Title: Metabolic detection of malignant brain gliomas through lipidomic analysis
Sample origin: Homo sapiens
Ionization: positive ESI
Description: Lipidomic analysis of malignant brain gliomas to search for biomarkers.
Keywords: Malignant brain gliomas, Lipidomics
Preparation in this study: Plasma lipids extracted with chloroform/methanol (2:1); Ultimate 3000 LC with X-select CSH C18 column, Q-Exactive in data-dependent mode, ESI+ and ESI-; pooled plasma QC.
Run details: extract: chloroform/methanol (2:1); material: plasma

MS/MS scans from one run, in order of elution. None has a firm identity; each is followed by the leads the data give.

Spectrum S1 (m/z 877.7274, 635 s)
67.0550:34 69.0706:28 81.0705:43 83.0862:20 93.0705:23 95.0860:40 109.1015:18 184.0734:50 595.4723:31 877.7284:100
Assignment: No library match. Formula: undetermined. Low-mass fragments fit 109.1015 C8H13+, 95.0860 C7H11+, 93.0705 C7H9+, 83.0862 C6H11+, 81.0705 C6H9+, 69.0706 C5H9+, 67.0550 C5H7+.

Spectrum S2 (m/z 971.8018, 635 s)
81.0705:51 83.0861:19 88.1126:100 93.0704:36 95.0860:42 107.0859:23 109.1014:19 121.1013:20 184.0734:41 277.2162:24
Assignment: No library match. Formula: undetermined. Low-mass fragments fit 121.1013 C9H13+, 109.1014 C8H13+, 107.0859 C8H11+, 95.0860 C7H11+, 93.0704 C7H9+, 88.1126 C5H14N+, 83.0861 C6H11+, 81.0705 C6H9+.

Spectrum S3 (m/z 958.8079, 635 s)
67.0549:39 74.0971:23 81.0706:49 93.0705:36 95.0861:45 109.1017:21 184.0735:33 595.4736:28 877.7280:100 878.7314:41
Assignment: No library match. Formula: undetermined. Low-mass fragments fit 109.1017 C8H13+, 95.0861 C7H11+, 93.0705 C7H9+, 81.0706 C6H9+, 74.0971 C4H12N+, 67.0549 C5H7+.

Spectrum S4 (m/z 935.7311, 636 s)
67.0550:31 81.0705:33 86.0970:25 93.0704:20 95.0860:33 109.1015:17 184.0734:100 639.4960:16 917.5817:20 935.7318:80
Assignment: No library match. Formula: undetermined. Low-mass fragments fit 109.1015 C8H13+, 95.0860 C7H11+, 93.0704 C7H9+, 86.0970 C5H12N+, 81.0705 C6H9+, 67.0550 C5H7+.

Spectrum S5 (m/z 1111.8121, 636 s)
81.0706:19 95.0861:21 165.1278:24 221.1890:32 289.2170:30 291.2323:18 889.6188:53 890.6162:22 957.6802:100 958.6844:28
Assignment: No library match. Formula: undetermined. Low-mass fragments fit 95.0861 C7H11+, 81.0706 C6H9+.

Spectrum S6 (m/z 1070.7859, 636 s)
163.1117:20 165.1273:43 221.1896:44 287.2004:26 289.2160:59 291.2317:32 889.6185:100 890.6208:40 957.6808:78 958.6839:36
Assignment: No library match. Formula: undetermined.

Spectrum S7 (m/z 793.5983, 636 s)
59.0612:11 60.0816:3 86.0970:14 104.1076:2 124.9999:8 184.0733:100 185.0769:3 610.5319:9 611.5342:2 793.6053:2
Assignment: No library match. Formula: undetermined. Low-mass fragments fit 86.0970 C5H12N+, 59.0612 C2H7N2+.

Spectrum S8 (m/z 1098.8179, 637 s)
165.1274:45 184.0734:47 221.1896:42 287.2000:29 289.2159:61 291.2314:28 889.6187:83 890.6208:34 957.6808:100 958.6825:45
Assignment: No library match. Formula: undetermined.

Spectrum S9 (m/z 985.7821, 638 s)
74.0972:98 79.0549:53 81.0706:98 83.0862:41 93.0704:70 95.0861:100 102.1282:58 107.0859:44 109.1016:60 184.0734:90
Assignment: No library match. Formula: undetermined. Low-mass fragments fit 109.1016 C8H13+, 107.0859 C8H11+, 102.1282 C6H16N+, 95.0861 C7H11+, 93.0704 C7H9+, 83.0862 C6H11+, 81.0706 C6H9+, 79.0549 C6H7+, 74.0972 C4H12N+.

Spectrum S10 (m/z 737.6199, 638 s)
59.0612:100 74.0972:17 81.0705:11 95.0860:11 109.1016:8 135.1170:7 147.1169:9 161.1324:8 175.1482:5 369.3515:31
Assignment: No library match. Formula: undetermined. Low-mass fragments fit 161.1324 C12H17+, 147.1169 C11H15+, 135.1170 C10H15+, 109.1016 C8H13+, 95.0860 C7H11+, 81.0705 C6H9+, 74.0972 C4H12N+, 59.0612 C2H7N2+.

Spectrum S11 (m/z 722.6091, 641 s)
59.0612:57 81.0705:23[C6H9+] 95.0860:21[C7H11+] 109.1016:18[C8H13+] 135.1169:16[C10H15+] 147.1168:25[C11H15+] 161.1325:20[C12H17+] 175.1481:10[C13H19+] 369.3514:100[C27H45+] 370.3546:17
Assignment: Likely the lipid CE 20:4;O2 (C47H76O4, [M+NH4]+).

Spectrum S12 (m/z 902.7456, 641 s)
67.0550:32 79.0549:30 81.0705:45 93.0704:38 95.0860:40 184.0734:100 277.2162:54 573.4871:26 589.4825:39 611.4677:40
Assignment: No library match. Formula: undetermined. Low-mass fragments fit 95.0860 C7H11+, 93.0704 C7H9+, 81.0705 C6H9+, 79.0549 C6H7+, 67.0550 C5H7+.

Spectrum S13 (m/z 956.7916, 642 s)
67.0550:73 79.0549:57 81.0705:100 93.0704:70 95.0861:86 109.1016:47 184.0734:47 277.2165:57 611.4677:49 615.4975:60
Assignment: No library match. Formula: undetermined. Low-mass fragments fit 109.1016 C8H13+, 95.0861 C7H11+, 93.0704 C7H9+, 81.0705 C6H9+, 79.0549 C6H7+, 67.0550 C5H7+.

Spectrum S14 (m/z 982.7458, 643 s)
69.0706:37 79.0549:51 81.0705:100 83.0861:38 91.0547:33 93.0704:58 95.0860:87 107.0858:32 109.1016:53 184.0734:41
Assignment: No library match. Formula: undetermined. Low-mass fragments fit 109.1016 C8H13+, 107.0858 C8H11+, 95.0860 C7H11+, 93.0704 C7H9+, 91.0547 C7H7+, 83.0861 C6H11+, 81.0705 C6H9+, 79.0549 C6H7+, 69.0706 C5H9+. Possible markers: 91.0547 (benzyl or tropylium).

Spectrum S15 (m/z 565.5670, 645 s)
281.2949:26[C18H37N2+] 282.2788:100[C18H36NO+] 283.2824:8 299.3051:17[C18H39N2O+] 309.3260:25[C20H41N2+] 310.3101:98[C20H40NO+] 311.3132:9 327.3362:13[C20H43N2O+] 367.3362:5 565.5663:50[precursor]
Assignment: Likely N-[2-(hexadecanoylamino)ethyl]octadecanamide, CCCCCCCCCCCCCCCCCC(=O)NCCNC(=O)CCCCCCCCCCCCCCC or a close isomer (C36H72N2O2, [M+H]+). Likely class: Fatty Acyls.
Possible structures for C36H72N2O2 [M+H]+ (probability): N-[2-(hexadecanoylamino)ethyl]octadecanamide, CCCCCCCCCCCCCCCCCC(=O)NCCNC(=O)CCCCCCCCCCCCCCC (0.73); something else (0.27)

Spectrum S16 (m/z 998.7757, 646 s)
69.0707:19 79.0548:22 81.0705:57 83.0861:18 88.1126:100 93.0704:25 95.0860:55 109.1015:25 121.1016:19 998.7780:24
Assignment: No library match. Formula: undetermined. Low-mass fragments fit 121.1016 C9H13+, 109.1015 C8H13+, 95.0860 C7H11+, 93.0704 C7H9+, 88.1126 C5H14N+, 83.0861 C6H11+, 81.0705 C6H9+, 79.0548 C6H7+, 69.0707 C5H9+.

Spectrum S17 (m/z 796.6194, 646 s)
59.0612:72 81.0705:55[C6H9+] 95.0861:46[C7H11+] 109.1016:48[C8H13+] 159.1169:46[C12H15+] 173.1176:69[C9H17O3+] 184.0734:45 339.2891:45 367.3360:97 403.3127:100
Assignment: A weak lead: PC O-36:1, C44H88NO7P, [M+Na]+. This scan alone may not settle the call.

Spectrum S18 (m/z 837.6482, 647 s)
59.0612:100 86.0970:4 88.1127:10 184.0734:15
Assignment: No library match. Formula: undetermined. Low-mass fragments fit 88.1127 C5H14N+, 59.0612 C2H7N2+.

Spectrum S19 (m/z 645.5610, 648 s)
81.0705:64[C6H9+] 93.0704:37[C7H9+] 95.0861:65[C7H11+] 107.0859:34[C8H11+] 109.1016:36[C8H13+] 135.1168:35[C10H15+] 159.1169:37[C12H15+] 365.3203:68[C27H41+] 367.3359:100[C27H43+] 645.5613:86[precursor]
Assignment: A weak lead: CE 18:4, C45H72O2, [M+H]+.

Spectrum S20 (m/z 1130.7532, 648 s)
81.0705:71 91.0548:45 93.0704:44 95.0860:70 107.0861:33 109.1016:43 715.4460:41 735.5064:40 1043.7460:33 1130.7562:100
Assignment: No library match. Formula: undetermined. Low-mass fragments fit 109.1016 C8H13+, 107.0861 C8H11+, 95.0860 C7H11+, 93.0704 C7H9+, 91.0548 C7H7+, 81.0705 C6H9+. Possible markers: 91.0548 (benzyl or tropylium).

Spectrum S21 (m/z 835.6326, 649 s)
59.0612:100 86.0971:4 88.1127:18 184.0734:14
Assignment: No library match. Formula: undetermined. Low-mass fragments fit 88.1127 C5H14N+, 59.0612 C2H7N2+.

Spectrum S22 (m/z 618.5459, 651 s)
59.0610:7 81.0704:13[C6H9+] 88.1128:26 95.0861:18[C7H11+] 109.1016:14[C8H13+] 147.1171:19[C11H15+] 161.1325:15[C12H17+] 369.3509:100[C27H45+] 370.3564:20 554.4941:19[C37H64NO2+ (loss of C2H8O2)]
Assignment: Tentative composition C39H72NO4+.

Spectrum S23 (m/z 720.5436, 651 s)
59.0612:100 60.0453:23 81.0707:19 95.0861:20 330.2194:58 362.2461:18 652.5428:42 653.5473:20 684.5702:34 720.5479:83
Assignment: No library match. Formula: undetermined. Neutral losses: HCl to 684.5702. Low-mass fragments fit 95.0861 C7H11+, 81.0707 C6H9+, 60.0453 C2H6NO+, 59.0612 C2H7N2+.

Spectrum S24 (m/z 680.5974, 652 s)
81.0705:34[C6H9+] 95.0860:34[C7H11+] 105.0703:31[C8H9+] 109.1015:21[C8H13+] 133.1013:25[C10H13+] 159.1168:48[C12H15+] 277.2163:22[C18H29O2+] 367.3357:100[C27H43+] 368.3389:26 385.3464:73[C27H45O+]
Assignment: A weak lead: CE 18:3;O, C45H74O3, [M+NH4]+.

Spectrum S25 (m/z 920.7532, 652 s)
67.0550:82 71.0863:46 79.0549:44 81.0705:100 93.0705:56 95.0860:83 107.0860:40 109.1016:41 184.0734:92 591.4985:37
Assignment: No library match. Formula: undetermined. Low-mass fragments fit 109.1016 C8H13+, 107.0860 C8H11+, 95.0860 C7H11+, 93.0705 C7H9+, 81.0705 C6H9+, 79.0549 C6H7+, 71.0863 C5H11+, 67.0550 C5H7+.

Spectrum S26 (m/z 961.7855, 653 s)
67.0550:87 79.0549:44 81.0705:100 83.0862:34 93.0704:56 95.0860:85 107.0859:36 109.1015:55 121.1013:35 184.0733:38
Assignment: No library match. Formula: undetermined. Low-mass fragments fit 121.1013 C9H13+, 109.1015 C8H13+, 107.0859 C8H11+, 95.0860 C7H11+, 93.0704 C7H9+, 83.0862 C6H11+, 81.0705 C6H9+, 79.0549 C6H7+, 67.0550 C5H7+.

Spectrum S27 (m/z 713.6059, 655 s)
59.0612:100 81.0705:41[C6H9+] 95.0860:45[C7H11+] 109.1015:32[C8H13+] 133.1014:26[C10H13+] 159.1166:33[C12H15+] 279.2314:37[C18H31O2+] 367.3356:71[C27H43+] 369.3514:44[C27H45+] 385.3463:78[C27H45O+]
Assignment: Tentative composition C46H81O5+.

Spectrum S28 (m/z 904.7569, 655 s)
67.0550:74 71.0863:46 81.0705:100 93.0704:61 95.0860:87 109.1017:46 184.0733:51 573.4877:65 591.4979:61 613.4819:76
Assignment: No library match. Formula: undetermined. Low-mass fragments fit 109.1017 C8H13+, 95.0860 C7H11+, 93.0704 C7H9+, 81.0705 C6H9+, 71.0863 C5H11+, 67.0550 C5H7+.

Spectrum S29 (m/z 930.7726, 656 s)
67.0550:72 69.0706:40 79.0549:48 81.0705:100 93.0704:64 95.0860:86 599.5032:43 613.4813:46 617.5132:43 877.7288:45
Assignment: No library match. Formula: undetermined. Low-mass fragments fit 95.0860 C7H11+, 93.0704 C7H9+, 81.0705 C6H9+, 79.0549 C6H7+, 69.0706 C5H9+, 67.0550 C5H7+.

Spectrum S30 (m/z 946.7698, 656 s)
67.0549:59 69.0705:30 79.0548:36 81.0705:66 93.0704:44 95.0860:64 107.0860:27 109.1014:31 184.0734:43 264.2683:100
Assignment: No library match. Formula: undetermined. Low-mass fragments fit 109.1014 C8H13+, 107.0860 C8H11+, 95.0860 C7H11+, 93.0704 C7H9+, 81.0705 C6H9+, 79.0548 C6H7+, 69.0705 C5H9+, 67.0549 C5H7+.

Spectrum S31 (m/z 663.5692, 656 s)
81.0706:45[C6H9+] 95.0861:50[C7H11+] 105.0703:34[C8H9+] 109.1015:33[C8H13+] 147.1171:29[C11H15+] 159.1166:33[C12H15+] 365.3199:31[C27H41+] 367.3355:55[C27H43+] 369.3512:55[C27H45+] 385.3461:100[C27H45O+]
Assignment: C45H75O3+; most likely C45H74O3 as [M+H]+. No structure assigned. Likely class: Steroids and steroid derivatives.

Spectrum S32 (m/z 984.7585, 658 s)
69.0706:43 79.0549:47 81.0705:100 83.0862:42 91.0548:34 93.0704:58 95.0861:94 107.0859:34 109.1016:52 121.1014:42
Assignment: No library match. Formula: undetermined. Low-mass fragments fit 121.1014 C9H13+, 109.1016 C8H13+, 107.0859 C8H11+, 95.0861 C7H11+, 93.0704 C7H9+, 91.0548 C7H7+, 83.0862 C6H11+, 81.0705 C6H9+, 79.0549 C6H7+, 69.0706 C5H9+. Possible markers: 91.0548 (benzyl or tropylium).

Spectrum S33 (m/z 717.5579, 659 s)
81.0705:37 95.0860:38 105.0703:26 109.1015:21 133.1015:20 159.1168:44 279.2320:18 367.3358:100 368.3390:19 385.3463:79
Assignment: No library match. Formula candidates: C39H77N2O9+ 0.09. Low-mass fragments fit 159.1168 C12H15+, 133.1015 C10H13+, 109.1015 C8H13+, 105.0703 C8H9+, 95.0860 C7H11+, 81.0705 C6H9+.

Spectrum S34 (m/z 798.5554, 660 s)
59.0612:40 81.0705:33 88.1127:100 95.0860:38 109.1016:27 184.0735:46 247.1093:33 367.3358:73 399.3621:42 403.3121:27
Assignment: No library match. Formula: undetermined. Low-mass fragments fit 109.1016 C8H13+, 95.0860 C7H11+, 88.1127 C5H14N+, 81.0705 C6H9+, 59.0612 C2H7N2+.
